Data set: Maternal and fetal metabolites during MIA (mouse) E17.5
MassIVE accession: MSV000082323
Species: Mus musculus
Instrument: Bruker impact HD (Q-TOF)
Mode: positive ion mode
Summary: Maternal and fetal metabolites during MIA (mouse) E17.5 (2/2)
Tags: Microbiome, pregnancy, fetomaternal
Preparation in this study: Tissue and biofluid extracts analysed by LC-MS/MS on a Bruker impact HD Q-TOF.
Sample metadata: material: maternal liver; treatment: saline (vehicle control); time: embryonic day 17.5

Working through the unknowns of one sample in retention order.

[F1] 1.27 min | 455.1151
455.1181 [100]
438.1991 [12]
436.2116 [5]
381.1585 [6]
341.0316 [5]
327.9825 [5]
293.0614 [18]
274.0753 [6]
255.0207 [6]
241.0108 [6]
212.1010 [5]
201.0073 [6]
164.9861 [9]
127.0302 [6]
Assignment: Tentative composition C18H24NaO12+. A better scan would help confirm this.

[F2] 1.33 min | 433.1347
433.1338 [6] <precursor>
306.9872 [7]
272.0842 [11]
271.0822 [100] <C12H15O7+>
253.0713 [32] <C12H13O6+>
243.0889 [10]
235.0616 [13] <C12H11O5+>
225.0777 [9]
207.0654 [7] <C11H11O4+>
193.0502 [7] <C10H9O4+>
181.0500 [6] <C9H9O4+>
165.0540 [9] <C9H9O3+>
127.0377 [9]
85.0285 [7] <C4H5O2+>
Assignment: Ion C18H25O12+, likely [M+H]+ of C18H24O12; structure open. Confidence 0.75.

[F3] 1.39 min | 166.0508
166.0508 [100] <precursor>
162.0068 [2]
155.0210 [2]
150.0603 [3]
143.9991 [7]
139.0616 [2]
138.0553 [57] <C7H8NO2+ loss of CO>
138.0216 [3]
127.0387 [4] <C6H7O3+ loss of C2HN>
125.9854 [4]
120.9787 [2]
120.0814 [2]
109.0476 [3]
108.0444 [53] <C6H6NO+ loss of C2H2O2>
Assignment: Tentative composition C8H8NO3+. The call may need more than this one scan. Confidence 0.73.
